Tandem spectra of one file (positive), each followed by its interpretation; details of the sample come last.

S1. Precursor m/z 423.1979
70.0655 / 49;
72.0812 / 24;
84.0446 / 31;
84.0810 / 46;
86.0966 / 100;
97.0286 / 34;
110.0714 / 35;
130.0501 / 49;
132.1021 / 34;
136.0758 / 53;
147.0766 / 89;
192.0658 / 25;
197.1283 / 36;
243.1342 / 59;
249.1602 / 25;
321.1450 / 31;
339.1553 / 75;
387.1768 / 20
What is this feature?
Likely formula C17H30N2O10 ([M+H]+, ion C17H31N2O10+). Likely class: Carboxylic acids and derivatives. Observed at 0.7 min.
Peak formulas, by exact mass: 70.0655 C4H8N+; 72.0812 C4H10N+; 84.0446 C4H6NO+; 84.0810 C5H10N+; 86.0966 C5H12N+; 97.0286 C5H5O2+; 130.0501 C5H8NO3+; 132.1021 C6H14NO2+; 136.0758 C8H10NO+; 147.0766 C5H11N2O3+; 192.0658 C10H10NO3+; 197.1283 C10H17N2O2+; 243.1342 C11H19N2O4+; 249.1602 C14H21N2O2+; 321.1450 C16H21N2O5+; 339.1553 C16H23N2O6+ (CH8O4 lost); 387.1768 C17H27N2O8+ (2 H2O lost)
Chance of each structure for C17H30N2O10 [M+H]+: CC(C)CC(NC(=O)C(CCC(=O)O)NCC(=O)C(O)C(O)C(O)CO)C(=O)O (in silico) (6%); N-Fructosyl isoleucylglutamate, CCC(C)C(NCC1(O)OCC(O)C(O)C1O)C(=O)NC(CCC(=O)O)C(=O)O (5%); other (89%)

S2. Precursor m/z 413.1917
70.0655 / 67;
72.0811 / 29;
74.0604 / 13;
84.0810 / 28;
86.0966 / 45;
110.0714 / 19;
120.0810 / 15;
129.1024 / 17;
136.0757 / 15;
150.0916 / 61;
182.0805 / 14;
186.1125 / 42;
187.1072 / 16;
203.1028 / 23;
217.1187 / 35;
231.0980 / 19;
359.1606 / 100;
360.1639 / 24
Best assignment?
Losses from the precursor: 3 H2O to 359.1606. Formula candidates: C19H29N2O8+ 0.87. The first would be C19H28N2O8 as [M+H]+. Under C19H29N2O8+: main product ions: 359.1606 C19H23N2O5+, 231.0980 C9H15N2O5+, 217.1187 C9H17N2O4+, 203.1028 C8H15N2O4+, 187.1072 C8H15N2O3+, 186.1125 C9H16NO3+, 182.0805 C9H12NO3+, 150.0916 C9H12NO+, 136.0757 C8H10NO+, 86.0966 C5H12N+, 84.0810 C5H10N+, 74.0604 C3H8NO+, 72.0811 C4H10N+, 70.0655 C4H8N+. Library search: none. Observed at 0.8 min.

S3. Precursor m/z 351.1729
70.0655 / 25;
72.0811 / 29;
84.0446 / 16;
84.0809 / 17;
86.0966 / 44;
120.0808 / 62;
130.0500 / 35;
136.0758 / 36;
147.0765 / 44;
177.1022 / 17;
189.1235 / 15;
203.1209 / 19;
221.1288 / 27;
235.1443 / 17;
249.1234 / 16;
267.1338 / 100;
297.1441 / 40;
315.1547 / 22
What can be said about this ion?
By mass alone: 147.0765 C5H11N2O3+, 136.0758 C8H10NO+, 130.0500 C5H8NO3+, 86.0966 C5H12N+, 84.0809 C5H10N+, 84.0446 C4H6NO+, 72.0811 C4H10N+, 70.0655 C4H8N+. Commonly read as 136.0758 (tyrosine immonium), 86.0966 (leucine or isoleucine immonium), 84.0809 (lysine or pipecolate immonium), though other structures fit. No formula scored well. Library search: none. Observed at 0.7 min.

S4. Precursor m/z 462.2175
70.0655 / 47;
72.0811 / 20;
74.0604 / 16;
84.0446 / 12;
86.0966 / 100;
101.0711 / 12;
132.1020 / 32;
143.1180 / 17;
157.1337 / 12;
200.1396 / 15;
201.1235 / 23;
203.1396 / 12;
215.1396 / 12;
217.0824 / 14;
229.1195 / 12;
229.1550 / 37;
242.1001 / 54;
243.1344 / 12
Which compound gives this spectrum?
Tentative composition C18H32N5O9+. This scan alone may not settle the call. Observed at 0.7 min.
Peak formulas, by exact mass: 70.0655 C4H8N+; 72.0811 C4H10N+; 74.0604 C3H8NO+; 84.0446 C4H6NO+; 86.0966 C5H12N+; 101.0711 C4H9N2O+; 132.1020 C6H14NO2+; 143.1180 C7H15N2O+; 157.1337 C8H17N2O+; 200.1396 C9H18N3O2+; 201.1235 C9H17N2O3+; 203.1396 C9H19N2O3+; 215.1396 C10H19N2O3+; 217.0824 C8H13N2O5+; 229.1195 C10H17N2O4+; 229.1550 C11H21N2O3+; 243.1344 C11H19N2O4+

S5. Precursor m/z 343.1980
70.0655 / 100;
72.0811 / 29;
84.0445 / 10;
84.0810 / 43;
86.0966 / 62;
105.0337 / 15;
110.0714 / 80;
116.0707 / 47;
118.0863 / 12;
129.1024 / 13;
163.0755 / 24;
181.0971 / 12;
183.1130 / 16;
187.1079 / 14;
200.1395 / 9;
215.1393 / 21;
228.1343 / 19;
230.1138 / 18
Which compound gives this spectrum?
Tentatively Leu-Asn-Pro, CC(C)CC(N)C(=O)NC(CC(N)=O)C(=O)N1CCCC1C(=O)O or a related isomer (C15H26N4O5, [M+H]+). Observed at 0.7 min.
Peak formulas, by exact mass: 70.0655 C4H8N+; 72.0811 C4H10N+; 84.0445 C4H6NO+; 84.0810 C5H10N+; 86.0966 C5H12N+; 105.0337 C7H5O+; 110.0714 C5H8N3+; 116.0707 C5H10NO2+; 118.0863 C5H12NO2+; 163.0755 C10H11O2+; 181.0971 C9H13N2O2+; 183.1130 C9H15N2O2+; 187.1079 C8H15N2O3+; 200.1395 C9H18N3O2+; 215.1393 C10H19N2O3+; 228.1343 C10H18N3O3+; 230.1138 C9H16N3O4+
Chance of each structure for C15H26N4O5 [M+H]+: Leu-Asn-Pro, CC(C)CC(N)C(=O)NC(CC(N)=O)C(=O)N1CCCC1C(=O)O (38%); Ile-Asn-Pro, CCC(C)C(N)C(=O)NC(CC(N)=O)C(=O)N1CCCC1C(=O)O (7%); other (55%)

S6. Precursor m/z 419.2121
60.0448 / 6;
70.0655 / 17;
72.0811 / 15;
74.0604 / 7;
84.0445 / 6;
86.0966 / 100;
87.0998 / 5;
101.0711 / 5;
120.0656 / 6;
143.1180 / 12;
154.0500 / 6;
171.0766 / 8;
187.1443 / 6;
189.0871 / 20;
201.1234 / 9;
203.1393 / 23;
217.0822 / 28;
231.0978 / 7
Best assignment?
Tentative composition C17H31N4O8+. Observed at 0.9 min.
Peak formulas, by exact mass: 60.0448 C2H6NO+; 70.0655 C4H8N+; 72.0811 C4H10N+; 74.0604 C3H8NO+; 84.0445 C4H6NO+; 86.0966 C5H12N+; 101.0711 C4H9N2O+; 143.1180 C7H15N2O+; 154.0500 C7H8NO3+; 171.0766 C7H11N2O3+; 187.1443 C9H19N2O2+; 189.0871 C7H13N2O4+; 201.1234 C9H17N2O3+; 203.1393 C9H19N2O3+; 217.0822 C8H13N2O5+; 231.0978 C9H15N2O5+

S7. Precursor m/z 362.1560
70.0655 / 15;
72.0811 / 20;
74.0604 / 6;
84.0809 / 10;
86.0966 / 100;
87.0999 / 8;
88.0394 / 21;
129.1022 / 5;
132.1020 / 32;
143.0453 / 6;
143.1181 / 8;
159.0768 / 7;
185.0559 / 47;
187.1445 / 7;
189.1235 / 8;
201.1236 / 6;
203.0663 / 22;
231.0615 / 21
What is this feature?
Likely formula C14H23N3O8 ([M+H]+, ion C14H24N3O8+). Likely class: Polypeptides. Observed at 0.8 min.
Peak formulas, by exact mass: 70.0655 C4H8N+; 72.0811 C4H10N+; 74.0604 C3H8NO+; 84.0809 C5H10N+; 86.0966 C5H12N+; 88.0394 C3H6NO2+; 132.1020 C6H14NO2+; 143.0453 C5H7N2O3+; 143.1181 C7H15N2O+; 159.0768 C6H11N2O3+; 185.0559 C7H9N2O4+; 187.1445 C9H19N2O2+; 189.1235 C8H17N2O3+; 201.1236 C9H17N2O3+; 203.0663 C7H11N2O5+; 231.0615 C8H11N2O6+
Chance of each structure for C14H23N3O8 [M+H]+: Asp-Asp-Leu, CC(C)CC(NC(=O)C(CC(=O)O)NC(=O)C(N)CC(=O)O)C(=O)O (6%); Asp-Asp-Ile, CCC(C)C(NC(=O)C(CC(=O)O)NC(=O)C(N)CC(=O)O)C(=O)O (5%); other (89%)

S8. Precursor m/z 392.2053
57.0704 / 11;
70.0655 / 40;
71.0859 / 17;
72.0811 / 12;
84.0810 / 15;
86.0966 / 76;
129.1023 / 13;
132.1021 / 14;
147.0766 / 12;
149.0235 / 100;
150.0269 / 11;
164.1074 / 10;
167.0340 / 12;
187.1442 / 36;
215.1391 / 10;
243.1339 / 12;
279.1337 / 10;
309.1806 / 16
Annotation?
By mass alone: 164.1074 C10H14NO+, 147.0766 C5H11N2O3+, 132.1021 C6H14NO2+, 86.0966 C5H12N+, 84.0810 C5H10N+, 72.0811 C4H10N+, 71.0859 C5H11+, 70.0655 C4H8N+, 57.0704 C4H9+. Commonly read as 86.0966 (leucine or isoleucine immonium), 84.0810 (lysine or pipecolate immonium), 70.0655 (proline immonium), though other structures fit. No formula scored well. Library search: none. Observed at 0.8 min.

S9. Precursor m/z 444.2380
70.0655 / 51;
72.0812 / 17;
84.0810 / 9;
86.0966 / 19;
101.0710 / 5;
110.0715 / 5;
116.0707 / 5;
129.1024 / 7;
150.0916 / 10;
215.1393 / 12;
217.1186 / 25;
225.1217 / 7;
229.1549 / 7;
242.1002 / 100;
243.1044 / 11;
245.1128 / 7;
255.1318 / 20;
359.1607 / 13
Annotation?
Tentative composition C25H34NO6+. The call may need more than this one scan. Observed at 0.7 min.

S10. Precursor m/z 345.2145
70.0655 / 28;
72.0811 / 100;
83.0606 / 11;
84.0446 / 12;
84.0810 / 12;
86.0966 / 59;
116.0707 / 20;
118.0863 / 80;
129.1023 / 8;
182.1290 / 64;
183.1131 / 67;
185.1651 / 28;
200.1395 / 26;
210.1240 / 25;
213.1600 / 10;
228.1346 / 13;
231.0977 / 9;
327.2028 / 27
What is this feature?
Tentatively Gln-Val-Val, CC(C)C(NC(=O)C(NC(=O)C(N)CCC(N)=O)C(C)C)C(=O)O or a related isomer (C15H28N4O5, [M+H]+). Observed at 0.8 min.
Peak formulas, by exact mass: 70.0655 C4H8N+; 72.0811 C4H10N+; 83.0606 C4H7N2+; 84.0446 C4H6NO+; 84.0810 C5H10N+; 86.0966 C5H12N+; 116.0707 C5H10NO2+; 118.0863 C5H12NO2+; 182.1290 C9H16N3O+; 183.1131 C9H15N2O2+; 185.1651 C10H21N2O+; 200.1395 C9H18N3O2+; 210.1240 C10H16N3O2+; 213.1600 C11H21N2O2+; 228.1346 C10H18N3O3+; 231.0977 C9H15N2O5+; 327.2028 C15H27N4O4+ (H2O lost)
Chance of each structure for C15H28N4O5 [M+H]+: Gln-Val-Val, CC(C)C(NC(=O)C(NC(=O)C(N)CCC(N)=O)C(C)C)C(=O)O (39%); other (61%)

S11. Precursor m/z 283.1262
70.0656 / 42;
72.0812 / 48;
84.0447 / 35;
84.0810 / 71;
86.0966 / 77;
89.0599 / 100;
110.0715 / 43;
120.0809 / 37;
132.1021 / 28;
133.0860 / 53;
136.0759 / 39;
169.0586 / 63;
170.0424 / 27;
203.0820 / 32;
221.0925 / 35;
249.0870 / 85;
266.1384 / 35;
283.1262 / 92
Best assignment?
Likely formula C11H20N2O5 ([M+Na]+, ion C11H20N2NaO5+). Likely class: Carboxylic acids and derivatives. Observed at 0.8 min.
Peak formulas, by exact mass: 70.0656 C4H8N+; 72.0812 C4H10N+; 84.0447 C4H6NO+; 84.0810 C5H10N+; 86.0966 C5H12N+; 89.0599 C4H9O2+; 132.1021 C6H14NO2+; 133.0860 C6H13O3+; 136.0759 C8H10NO+; 169.0586 C5H10N2NaO3+; 170.0424 C5H9NNaO4+; 283.1262 precursor

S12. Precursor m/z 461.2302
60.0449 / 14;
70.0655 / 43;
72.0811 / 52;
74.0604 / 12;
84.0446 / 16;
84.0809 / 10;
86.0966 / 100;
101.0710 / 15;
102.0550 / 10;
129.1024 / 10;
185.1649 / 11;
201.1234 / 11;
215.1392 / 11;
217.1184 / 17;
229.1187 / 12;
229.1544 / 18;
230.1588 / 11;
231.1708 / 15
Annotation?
By mass alone: 102.0550 C4H8NO2+, 101.0710 C4H9N2O+, 86.0966 C5H12N+, 84.0809 C5H10N+, 84.0446 C4H6NO+, 74.0604 C3H8NO+, 72.0811 C4H10N+, 70.0655 C4H8N+, 60.0449 C2H6NO+. Commonly read as 86.0966 (leucine or isoleucine immonium), 84.0446 (glutamate or glutamine fragment), 70.0655 (proline immonium), though other structures fit. No formula scored well. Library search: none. Observed at 0.9 min.

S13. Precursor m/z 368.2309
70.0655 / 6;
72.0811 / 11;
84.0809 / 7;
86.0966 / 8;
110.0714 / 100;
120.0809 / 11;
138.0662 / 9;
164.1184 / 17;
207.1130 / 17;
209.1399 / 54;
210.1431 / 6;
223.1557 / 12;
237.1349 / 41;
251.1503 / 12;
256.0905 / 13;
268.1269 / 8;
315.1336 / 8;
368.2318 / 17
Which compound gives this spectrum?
Likely formula C17H29N5O4 ([M+H]+, ion C17H30N5O4+). Observed at 0.8 min.
Peak formulas, by exact mass: 70.0655 C4H8N+; 72.0811 C4H10N+; 84.0809 C5H10N+; 86.0966 C5H12N+; 110.0714 C5H8N3+; 138.0662 C6H8N3O+; 164.1184 C9H14N3+; 207.1130 C11H15N2O2+; 209.1399 C10H17N4O+; 223.1557 C11H19N4O+; 237.1349 C11H17N4O2+; 251.1503 C12H19N4O2+; 368.2318 precursor
Chance of each structure for C17H29N5O4 [M+H]+: CCC(C)C(NC(=O)C(NC(=O)C(N)Cc1cnc[nH]1)C(C)C)C(=O)O (17%); CC(C)CC(NC(=O)C(NC(=O)C(N)Cc1cnc[nH]1)C(C)C)C(=O)O (6%); other (77%)

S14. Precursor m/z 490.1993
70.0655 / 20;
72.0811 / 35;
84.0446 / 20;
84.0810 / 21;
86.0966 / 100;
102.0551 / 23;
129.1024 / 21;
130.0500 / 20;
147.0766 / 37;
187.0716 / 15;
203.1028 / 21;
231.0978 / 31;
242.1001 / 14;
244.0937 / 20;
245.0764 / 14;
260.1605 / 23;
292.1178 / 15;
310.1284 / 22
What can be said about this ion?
By mass alone: 147.0766 C5H11N2O3+, 130.0500 C5H8NO3+, 102.0551 C4H8NO2+, 86.0966 C5H12N+, 84.0810 C5H10N+, 84.0446 C4H6NO+, 72.0811 C4H10N+, 70.0655 C4H8N+. Commonly read as 86.0966 (leucine or isoleucine immonium), 84.0810 (lysine or pipecolate immonium), 84.0446 (glutamate or glutamine fragment), though other structures fit. No formula scored well. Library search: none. Observed at 0.6 min.

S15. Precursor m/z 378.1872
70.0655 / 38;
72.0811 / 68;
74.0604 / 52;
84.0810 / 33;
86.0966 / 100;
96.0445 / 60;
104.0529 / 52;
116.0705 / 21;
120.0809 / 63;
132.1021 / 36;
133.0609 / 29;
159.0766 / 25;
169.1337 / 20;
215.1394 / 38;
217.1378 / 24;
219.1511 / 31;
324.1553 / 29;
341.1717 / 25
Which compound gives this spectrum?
Losses from the precursor: 3 H2O to 324.1553. By mass alone: 159.0766 C6H11N2O3+, 132.1021 C6H14NO2+, 116.0705 C5H10NO2+, 96.0445 C5H6NO+, 86.0966 C5H12N+, 84.0810 C5H10N+, 74.0604 C3H8NO+, 72.0811 C4H10N+, 70.0655 C4H8N+. Commonly read as 86.0966 (leucine or isoleucine immonium), 84.0810 (lysine or pipecolate immonium), 70.0655 (proline immonium), though other structures fit. Formula candidates: C15H28N3O8+ 0.25. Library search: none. Observed at 0.8 min.

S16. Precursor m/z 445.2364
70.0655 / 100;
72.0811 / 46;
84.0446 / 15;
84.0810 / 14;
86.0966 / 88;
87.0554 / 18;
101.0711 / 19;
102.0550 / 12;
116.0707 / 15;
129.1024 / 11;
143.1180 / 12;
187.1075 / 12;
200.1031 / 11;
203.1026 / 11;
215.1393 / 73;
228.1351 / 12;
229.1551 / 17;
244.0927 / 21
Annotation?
Formula candidates: C21H37N2O6S+ 0.57. The first would be C21H36N2O6S as [M+H]+. Under C21H37N2O6S+: assigned ions: 229.1551 C11H21N2O3+, 215.1393 C10H19N2O3+, 203.1026 C8H15N2O4+, 187.1075 C8H15N2O3+, 143.1180 C7H15N2O+, 116.0707 C5H10NO2+, 102.0550 C4H8NO2+, 101.0711 C4H9N2O+, 87.0554 C3H7N2O+, 86.0966 C5H12N+, 84.0810 C5H10N+, 84.0446 C4H6NO+, 72.0811 C4H10N+, 70.0655 C4H8N+. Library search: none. Observed at 0.9 min.

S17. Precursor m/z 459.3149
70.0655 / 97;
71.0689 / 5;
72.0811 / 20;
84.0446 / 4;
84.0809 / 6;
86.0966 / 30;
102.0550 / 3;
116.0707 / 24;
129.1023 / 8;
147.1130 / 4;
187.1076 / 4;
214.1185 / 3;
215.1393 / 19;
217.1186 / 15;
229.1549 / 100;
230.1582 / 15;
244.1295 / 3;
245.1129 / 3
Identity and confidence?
By mass alone: 116.0707 C5H10NO2+, 86.0966 C5H12N+, 84.0809 C5H10N+, 72.0811 C4H10N+, 70.0655 C4H8N+. Commonly read as 86.0966 (leucine or isoleucine immonium), 70.0655 (proline immonium), though other structures fit. No formula scored well. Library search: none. Observed at 0.8 min.

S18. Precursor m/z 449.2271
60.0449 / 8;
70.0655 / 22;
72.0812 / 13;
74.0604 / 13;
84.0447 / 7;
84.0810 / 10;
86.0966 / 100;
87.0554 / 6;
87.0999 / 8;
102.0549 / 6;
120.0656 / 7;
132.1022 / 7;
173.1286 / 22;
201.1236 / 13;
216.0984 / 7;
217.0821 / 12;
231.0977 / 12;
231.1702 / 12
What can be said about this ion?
Tentative composition C18H33N4O9+. Observed at 0.8 min.
Peak formulas, by exact mass: 60.0449 C2H6NO+; 70.0655 C4H8N+; 72.0812 C4H10N+; 74.0604 C3H8NO+; 84.0447 C4H6NO+; 84.0810 C5H10N+; 86.0966 C5H12N+; 87.0554 C3H7N2O+; 102.0549 C4H8NO2+; 132.1022 C6H14NO2+; 173.1286 C8H17N2O2+; 201.1236 C9H17N2O3+; 216.0984 C8H14N3O4+; 217.0821 C8H13N2O5+; 231.0977 C9H15N2O5+; 231.1702 C11H23N2O3+

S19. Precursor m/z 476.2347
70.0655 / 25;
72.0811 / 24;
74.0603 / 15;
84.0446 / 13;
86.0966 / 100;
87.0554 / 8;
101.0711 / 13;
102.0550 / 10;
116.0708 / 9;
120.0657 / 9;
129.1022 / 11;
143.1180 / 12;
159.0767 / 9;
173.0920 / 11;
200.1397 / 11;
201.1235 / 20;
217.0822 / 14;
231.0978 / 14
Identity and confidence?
Tentative composition C19H34N5O9+. Another ion of the same compound would help confirm this. Observed at 0.9 min.
Peak formulas, by exact mass: 70.0655 C4H8N+; 72.0811 C4H10N+; 74.0603 C3H8NO+; 84.0446 C4H6NO+; 86.0966 C5H12N+; 87.0554 C3H7N2O+; 101.0711 C4H9N2O+; 102.0550 C4H8NO2+; 116.0708 C5H10NO2+; 143.1180 C7H15N2O+; 159.0767 C6H11N2O3+; 173.0920 C7H13N2O3+; 200.1397 C9H18N3O2+; 201.1235 C9H17N2O3+; 217.0822 C8H13N2O5+; 231.0978 C9H15N2O5+

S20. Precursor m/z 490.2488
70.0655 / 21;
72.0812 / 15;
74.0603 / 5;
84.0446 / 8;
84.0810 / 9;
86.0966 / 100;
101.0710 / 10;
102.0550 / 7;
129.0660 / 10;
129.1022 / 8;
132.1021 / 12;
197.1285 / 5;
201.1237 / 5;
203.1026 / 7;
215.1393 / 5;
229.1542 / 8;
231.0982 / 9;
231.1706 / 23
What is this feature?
By mass alone: 132.1021 C6H14NO2+, 129.0660 C5H9N2O2+, 102.0550 C4H8NO2+, 101.0710 C4H9N2O+, 86.0966 C5H12N+, 84.0810 C5H10N+, 84.0446 C4H6NO+, 74.0603 C3H8NO+, 72.0812 C4H10N+, 70.0655 C4H8N+. Commonly read as 86.0966 (leucine or isoleucine immonium), 70.0655 (proline immonium), though other structures fit. No formula scored well. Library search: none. Observed at 0.8 min.

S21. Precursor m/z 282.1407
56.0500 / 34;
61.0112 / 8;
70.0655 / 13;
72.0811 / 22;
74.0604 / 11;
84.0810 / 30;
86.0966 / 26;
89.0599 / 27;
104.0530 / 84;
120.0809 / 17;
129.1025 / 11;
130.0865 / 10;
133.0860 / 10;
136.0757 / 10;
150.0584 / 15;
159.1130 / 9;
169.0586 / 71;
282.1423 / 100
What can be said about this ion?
Likely formula C11H21N3O4 ([M+Na]+, ion C11H21N3NaO4+). Observed at 0.8 min.
Peak formulas, by exact mass: 56.0500 C3H6N+; 70.0655 C4H8N+; 72.0811 C4H10N+; 74.0604 C3H8NO+; 84.0810 C5H10N+; 86.0966 C5H12N+; 89.0599 C4H9O2+; 130.0865 C6H12NO2+; 133.0860 C6H13O3+; 136.0757 C8H10NO+; 159.1130 C7H15N2O2+; 169.0586 C5H10N2NaO3+; 282.1423 precursor

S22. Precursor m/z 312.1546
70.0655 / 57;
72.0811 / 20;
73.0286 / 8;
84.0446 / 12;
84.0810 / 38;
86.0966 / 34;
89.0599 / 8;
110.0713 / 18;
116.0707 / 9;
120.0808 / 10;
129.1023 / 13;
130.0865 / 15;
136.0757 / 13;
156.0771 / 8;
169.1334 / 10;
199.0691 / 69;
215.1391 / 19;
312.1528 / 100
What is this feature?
Likely formula C12H23N3O5 ([M+Na]+, ion C12H23N3NaO5+). Observed at 0.8 min.
Peak formulas, by exact mass: 70.0655 C4H8N+; 72.0811 C4H10N+; 73.0286 C3H5O2+; 84.0446 C4H6NO+; 84.0810 C5H10N+; 86.0966 C5H12N+; 89.0599 C4H9O2+; 110.0713 C5H8N3+; 116.0707 C5H10NO2+; 130.0865 C6H12NO2+; 136.0757 C8H10NO+; 156.0771 C6H10N3O2+; 169.1334 C9H17N2O+; 199.0691 C6H12N2NaO4+; 215.1391 C10H19N2O3+ (C2H4NNaO2 lost); 312.1528 precursor

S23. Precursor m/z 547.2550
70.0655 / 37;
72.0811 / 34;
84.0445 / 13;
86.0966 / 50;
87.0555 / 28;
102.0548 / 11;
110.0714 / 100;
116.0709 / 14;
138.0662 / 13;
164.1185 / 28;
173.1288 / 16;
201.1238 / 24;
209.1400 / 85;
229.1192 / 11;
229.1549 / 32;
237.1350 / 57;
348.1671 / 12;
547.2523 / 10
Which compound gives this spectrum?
By mass alone: 173.1288 C8H17N2O2+, 138.0662 C6H8N3O+, 116.0709 C5H10NO2+, 110.0714 C5H8N3+, 102.0548 C4H8NO2+, 87.0555 C3H7N2O+, 86.0966 C5H12N+, 84.0445 C4H6NO+, 72.0811 C4H10N+, 70.0655 C4H8N+. Commonly read as 110.0714 (histidine immonium), 86.0966 (leucine or isoleucine immonium), 70.0655 (proline immonium), though other structures fit. No formula scored well. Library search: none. Observed at 0.9 min.

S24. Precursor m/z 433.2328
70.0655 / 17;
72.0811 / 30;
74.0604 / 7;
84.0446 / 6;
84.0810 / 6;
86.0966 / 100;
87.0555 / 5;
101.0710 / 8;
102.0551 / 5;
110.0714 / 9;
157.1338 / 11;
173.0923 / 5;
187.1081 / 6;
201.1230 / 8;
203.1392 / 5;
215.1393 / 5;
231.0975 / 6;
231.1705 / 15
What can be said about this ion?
Formula candidates: C23H33N2O6+ 0.61. The first would be C23H32N2O6 as [M+H]+. Under C23H33N2O6+: peaks explained: 231.1705 C11H23N2O3+, 231.0975 C9H15N2O5+, 215.1393 C10H19N2O3+, 203.1392 C9H19N2O3+, 201.1230 C9H17N2O3+, 187.1081 C8H15N2O3+, 173.0923 C7H13N2O3+, 157.1338 C8H17N2O+, 102.0551 C4H8NO2+, 101.0710 C4H9N2O+, 87.0555 C3H7N2O+, 86.0966 C5H12N+, 84.0810 C5H10N+, 84.0446 C4H6NO+, 74.0604 C3H8NO+, 72.0811 C4H10N+, 70.0655 C4H8N+. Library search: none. Observed at 0.8 min.

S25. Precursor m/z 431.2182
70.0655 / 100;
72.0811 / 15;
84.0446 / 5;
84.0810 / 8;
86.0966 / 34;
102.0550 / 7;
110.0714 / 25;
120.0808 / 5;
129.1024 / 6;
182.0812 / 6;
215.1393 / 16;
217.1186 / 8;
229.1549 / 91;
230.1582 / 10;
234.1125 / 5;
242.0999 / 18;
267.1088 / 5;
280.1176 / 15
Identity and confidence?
By mass alone: 110.0714 C5H8N3+, 102.0550 C4H8NO2+, 86.0966 C5H12N+, 84.0810 C5H10N+, 84.0446 C4H6NO+, 72.0811 C4H10N+, 70.0655 C4H8N+. Commonly read as 110.0714 (histidine immonium), 86.0966 (leucine or isoleucine immonium), 70.0655 (proline immonium), though other structures fit. Formula candidates: C19H32N6NaO2S+ 0.11. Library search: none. Observed at 0.7 min.

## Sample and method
Species: Mus musculus
Mass spectrometer: QExactive
Sample: strain: DBA/2J; material: feces; time: 1 week
Title: Mouse Paroxetine administration
Accession: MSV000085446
